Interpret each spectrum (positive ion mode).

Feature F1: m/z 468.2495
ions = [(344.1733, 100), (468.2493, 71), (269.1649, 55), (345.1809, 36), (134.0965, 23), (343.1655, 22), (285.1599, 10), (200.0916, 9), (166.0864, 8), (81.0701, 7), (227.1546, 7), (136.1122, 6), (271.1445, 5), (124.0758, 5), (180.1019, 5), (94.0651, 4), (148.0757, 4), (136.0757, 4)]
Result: Tentative composition C26H34N3O5+. Eluted at 3.6 min.
Peak assignments: 468.2493 C26H34N3O5+ precursor; 345.1809 C19H25N2O4+; 344.1733 C19H24N2O4+•; 343.1655 C19H23N2O4+; 285.1599 C17H21N2O2+; 271.1445 C16H19N2O2+; 269.1649 C17H21N2O+; 227.1546 C15H19N2+; 200.0916 C9H14NO4+; 180.1019 C10H14NO2+; 166.0864 C9H12NO2+; 136.1122 C9H14N+; 134.0965 C9H12N+; 124.0758 C7H10NO+; 94.0651 C6H8N+; 81.0701 C6H9+

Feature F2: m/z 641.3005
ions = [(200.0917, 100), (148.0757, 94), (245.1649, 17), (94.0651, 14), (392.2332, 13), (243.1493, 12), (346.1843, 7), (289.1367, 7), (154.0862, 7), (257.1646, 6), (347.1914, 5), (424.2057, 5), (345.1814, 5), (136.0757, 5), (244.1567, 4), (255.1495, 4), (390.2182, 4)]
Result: By mass alone: 154.0862 C8H12NO2+, 94.0651 C6H8N+. Formula candidates: C33H45N4O7S+ (score 0.11, explains 100%). Eluted at 3.6 min.

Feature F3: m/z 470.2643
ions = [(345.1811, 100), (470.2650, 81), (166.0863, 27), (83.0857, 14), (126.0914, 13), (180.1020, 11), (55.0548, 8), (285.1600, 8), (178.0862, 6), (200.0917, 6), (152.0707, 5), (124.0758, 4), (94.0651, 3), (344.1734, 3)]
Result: Tentative composition C26H36N3O5+. Possibly formed in the source. Eluted at 3.6 min.
Peak assignments: 470.2650 C26H36N3O5+ precursor; 345.1811 C19H25N2O4+; 285.1600 C17H21N2O2+; 200.0917 C9H14NO4+; 180.1020 C10H14NO2+; 178.0862 C10H12NO2+; 166.0863 C9H12NO2+; 152.0707 C8H10NO2+; 126.0914 C7H12NO+; 83.0857 C6H11+; 55.0548 C4H7+

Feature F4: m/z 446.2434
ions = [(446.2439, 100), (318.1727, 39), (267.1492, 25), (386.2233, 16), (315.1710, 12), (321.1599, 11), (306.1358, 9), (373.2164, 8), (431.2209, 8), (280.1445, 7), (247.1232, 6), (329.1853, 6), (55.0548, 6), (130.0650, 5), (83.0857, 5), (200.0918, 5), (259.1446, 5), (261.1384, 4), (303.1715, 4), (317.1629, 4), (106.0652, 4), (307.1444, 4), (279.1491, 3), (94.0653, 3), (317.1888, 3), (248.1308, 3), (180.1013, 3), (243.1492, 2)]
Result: Neutral losses: C2H4O2 to 386.2233. Formula candidates: C27H32N3O3+ (score 0.63, explains 85%). The first would be C27H31N3O3 as [M+H]+. If C27H32N3O3+: assigned ions: 386.2233 C25H28N3O+, 373.2164 C26H29O2+, 329.1853 C19H25N2O3+, 321.1599 C20H21N2O2+, 315.1710 C18H23N2O3+, 307.1444 C19H19N2O2+, 280.1445 C17H18N3O+, 279.1491 C18H19N2O+, 267.1492 C17H19N2O+, 261.1384 C18H17N2+, 259.1446 C15H19N2O2+, 247.1232 C17H15N2+, 243.1492 C15H19N2O+, 180.1013 C10H14NO2+, 130.0650 C9H8N+, 106.0652 C7H8N+, 94.0653 C6H8N+, 83.0857 C6H11+, 55.0548 C4H7+. Eluted at 3.7 min.

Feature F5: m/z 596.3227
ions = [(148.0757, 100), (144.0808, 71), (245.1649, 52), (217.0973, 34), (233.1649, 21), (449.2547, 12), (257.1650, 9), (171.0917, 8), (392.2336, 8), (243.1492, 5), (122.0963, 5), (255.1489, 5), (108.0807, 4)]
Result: By mass alone: 171.0917 C11H11N2+, 144.0808 C10H10N+. Eluted at 3.7 min.

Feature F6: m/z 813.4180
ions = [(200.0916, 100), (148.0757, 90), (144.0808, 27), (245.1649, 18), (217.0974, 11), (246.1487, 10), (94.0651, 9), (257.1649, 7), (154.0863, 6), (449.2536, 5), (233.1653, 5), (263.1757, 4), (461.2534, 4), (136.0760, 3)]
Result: By mass alone: 154.0863 C8H12NO2+, 144.0808 C10H10N+, 94.0651 C6H8N+. Eluted at 3.7 min.

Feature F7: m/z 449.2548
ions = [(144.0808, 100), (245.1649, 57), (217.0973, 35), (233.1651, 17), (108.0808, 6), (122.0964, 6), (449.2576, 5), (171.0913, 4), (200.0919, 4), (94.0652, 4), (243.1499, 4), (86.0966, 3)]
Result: Formula candidates: C26H33N4O3+ (score 0.70, explains 96%). The first would be C26H32N4O3 as [M+H]+. If C26H33N4O3+: peaks explained: 245.1649 C15H21N2O+, 233.1651 C14H21N2O+, 217.0973 C12H13N2O2+, 171.0913 C11H11N2+, 144.0808 C10H10N+, 122.0964 C8H12N+, 108.0808 C7H10N+, 94.0652 C6H8N+. Eluted at 3.7 min.

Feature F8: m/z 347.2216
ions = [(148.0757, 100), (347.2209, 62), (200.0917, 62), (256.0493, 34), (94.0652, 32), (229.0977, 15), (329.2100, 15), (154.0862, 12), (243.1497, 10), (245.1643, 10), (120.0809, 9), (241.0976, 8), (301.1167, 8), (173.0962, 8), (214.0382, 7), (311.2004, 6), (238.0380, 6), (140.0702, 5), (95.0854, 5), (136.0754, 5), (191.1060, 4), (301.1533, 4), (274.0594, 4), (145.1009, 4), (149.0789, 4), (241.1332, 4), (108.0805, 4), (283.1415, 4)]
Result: Tentative composition C21H31O4+. Much of the strong signal is not assigned to this ion. Eluted at 3.7 min.

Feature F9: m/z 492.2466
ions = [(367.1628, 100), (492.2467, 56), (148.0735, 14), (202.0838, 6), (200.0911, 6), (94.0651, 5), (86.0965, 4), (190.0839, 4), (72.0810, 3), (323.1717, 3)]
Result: Tentative composition C26H35N3NaO5+. Eluted at 3.7 min.
Peak assignments: 492.2467 C26H35N3NaO5+ precursor; 367.1628 C19H24N2NaO4+; 202.0838 C10H13NNaO2+; 200.0911 C9H14NO4+; 190.0839 C9H13NNaO2+; 148.0735 C7H11NNaO+; 94.0651 C6H8N+; 86.0965 C5H12N+

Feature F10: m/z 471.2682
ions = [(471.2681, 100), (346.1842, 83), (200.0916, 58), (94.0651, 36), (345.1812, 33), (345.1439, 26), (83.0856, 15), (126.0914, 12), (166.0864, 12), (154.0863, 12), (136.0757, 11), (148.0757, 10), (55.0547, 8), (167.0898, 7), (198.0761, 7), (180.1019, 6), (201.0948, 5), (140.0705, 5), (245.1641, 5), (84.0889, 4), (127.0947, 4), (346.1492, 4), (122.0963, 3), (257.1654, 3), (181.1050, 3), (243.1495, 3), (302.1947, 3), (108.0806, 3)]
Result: By mass alone: 166.0864 C9H12NO2+, 154.0863 C8H12NO2+, 140.0705 C7H10NO2+, 136.0757 C8H10NO+, 126.0914 C7H12NO+, 94.0651 C6H8N+, 83.0856 C6H11+, 55.0547 C4H7+. Eluted at 3.7 min.

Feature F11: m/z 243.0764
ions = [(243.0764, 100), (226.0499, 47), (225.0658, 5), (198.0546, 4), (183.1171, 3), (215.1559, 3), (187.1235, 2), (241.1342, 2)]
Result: Tentative composition C13H11N2O3+. This ion alone may not settle the call. Eluted at 3.8 min.
Peak assignments: 243.0764 C13H11N2O3+ precursor; 226.0499 C13H8NO3+ (loss of NH3); 225.0658 C13H9N2O2+ (loss of H2O); 198.0546 C12H8NO2+ (loss of CH3NO)

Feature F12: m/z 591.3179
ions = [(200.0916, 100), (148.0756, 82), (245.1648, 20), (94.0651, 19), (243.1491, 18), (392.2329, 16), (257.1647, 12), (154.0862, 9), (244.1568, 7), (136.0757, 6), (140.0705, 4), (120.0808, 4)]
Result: Ion C33H43N4O6+, likely [M+H]+ of C33H42N4O6; structure open. Class: Tetrapyrroles and derivatives. Eluted at 3.8 min.
Peak assignments: 392.2329 C24H30N3O2+; 257.1647 C16H21N2O+; 245.1648 C15H21N2O+; 243.1491 C15H19N2O+; 200.0916 C9H14NO4+; 154.0862 C8H12NO2+; 148.0756 C9H10NO+; 140.0705 C7H10NO2+; 136.0757 C8H10NO+; 94.0651 C6H8N+

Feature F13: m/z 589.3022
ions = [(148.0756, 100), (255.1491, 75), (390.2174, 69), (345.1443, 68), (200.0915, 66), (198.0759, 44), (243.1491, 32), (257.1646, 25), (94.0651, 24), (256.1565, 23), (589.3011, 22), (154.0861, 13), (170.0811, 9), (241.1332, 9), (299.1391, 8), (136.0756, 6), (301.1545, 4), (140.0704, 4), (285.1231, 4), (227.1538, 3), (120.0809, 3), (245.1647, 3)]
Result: Tentatively C=CC1=C(C)C(=O)NC1Cc1[nH]c(Cc2[nH]c3c(c2C)C(=O)CC3=C2NC(C(=O)O)C(C)C2CCC(=O)O)c(CC)c1C or a related isomer (C33H40N4O6, [M+H]+). Class: Tetrapyrroles and derivatives. Eluted at 3.8 min.
Possible structures for C33H40N4O6 [M+H]+ (probability): C=CC1=C(C)C(=O)NC1Cc1[nH]c(Cc2[nH]c3c(c2C)C(=O)CC3=C2NC(C(=O)O)C(C)C2CCC(=O)O)c(CC)c1C, p=22%; C=CC1=C(C)C(=O)NC1Cc1[nH]c(Cc2[nH]c3c(c2C)C(=O)CC3=C2NC(CC(=O)O)C(C)C2CC(=O)O)c(CC)c1C, p=4%; something else, p=74%
Peak assignments: 589.3011 C33H41N4O6+ precursor; 390.2174 C24H28N3O2+; 345.1443 C18H21N2O5+; 299.1391 C17H19N2O3+; 257.1646 C16H21N2O+; 256.1565 C16H20N2O+•; 255.1491 C16H19N2O+; 243.1491 C15H19N2O+; 241.1332 C15H17N2O+; 200.0915 C9H14NO4+; 198.0759 C9H12NO4+; 170.0811 C8H12NO3+; 154.0861 C8H12NO2+; 148.0756 C9H10NO+; 136.0756 C8H10NO+; 94.0651 C6H8N+

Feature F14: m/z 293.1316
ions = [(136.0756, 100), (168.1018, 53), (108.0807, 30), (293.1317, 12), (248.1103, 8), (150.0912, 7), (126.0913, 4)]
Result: Tentative composition C15H21N2O2S+. Eluted at 3.8 min.
Peak assignments: 293.1317 C15H21N2O2S+ precursor; 248.1103 C14H18NOS+ (loss of CH3NO); 168.1018 C9H14NO2+; 150.0912 C9H12NO+; 136.0756 C8H10NO+; 108.0807 C7H10N+

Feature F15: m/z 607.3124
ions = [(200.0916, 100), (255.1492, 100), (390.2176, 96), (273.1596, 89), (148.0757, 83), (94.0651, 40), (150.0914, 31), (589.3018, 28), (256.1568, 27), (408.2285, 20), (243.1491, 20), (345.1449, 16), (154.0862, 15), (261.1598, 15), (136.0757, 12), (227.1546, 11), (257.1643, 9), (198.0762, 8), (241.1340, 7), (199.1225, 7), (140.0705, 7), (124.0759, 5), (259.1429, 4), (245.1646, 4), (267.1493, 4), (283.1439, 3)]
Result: Tentatively C=CC1=C(C)C(Cc2[nH]c(Cc3[nH]c(C=C4NC(=O)C(C)C4CC)c(C)c3CC(O)C(=O)O)c(CCC(=O)O)c2C)NC1=O or a related isomer (C33H42N4O7, [M+H]+). Class: Tetrapyrroles and derivatives. Eluted at 3.8 min.
Peak assignments: 589.3018 C33H41N4O6+ (loss of H2O); 408.2285 C24H30N3O3+; 390.2176 C24H28N3O2+; 345.1449 C18H21N2O5+; 273.1596 C16H21N2O2+; 261.1598 C15H21N2O2+; 257.1643 C16H21N2O+; 256.1568 C16H20N2O+•; 255.1492 C16H19N2O+; 243.1491 C15H19N2O+; 241.1340 C15H17N2O+; 227.1546 C15H19N2+; 200.0916 C9H14NO4+; 199.1225 C13H15N2+; 198.0762 C9H12NO4+; 154.0862 C8H12NO2+; 150.0914 C9H12NO+; 148.0757 C9H10NO+; 140.0705 C7H10NO2+; 136.0757 C8H10NO+; 124.0759 C7H10NO+; 94.0651 C6H8N+

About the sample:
Source given for the study: environmental samples
MS platform: Q Exactive
Preparation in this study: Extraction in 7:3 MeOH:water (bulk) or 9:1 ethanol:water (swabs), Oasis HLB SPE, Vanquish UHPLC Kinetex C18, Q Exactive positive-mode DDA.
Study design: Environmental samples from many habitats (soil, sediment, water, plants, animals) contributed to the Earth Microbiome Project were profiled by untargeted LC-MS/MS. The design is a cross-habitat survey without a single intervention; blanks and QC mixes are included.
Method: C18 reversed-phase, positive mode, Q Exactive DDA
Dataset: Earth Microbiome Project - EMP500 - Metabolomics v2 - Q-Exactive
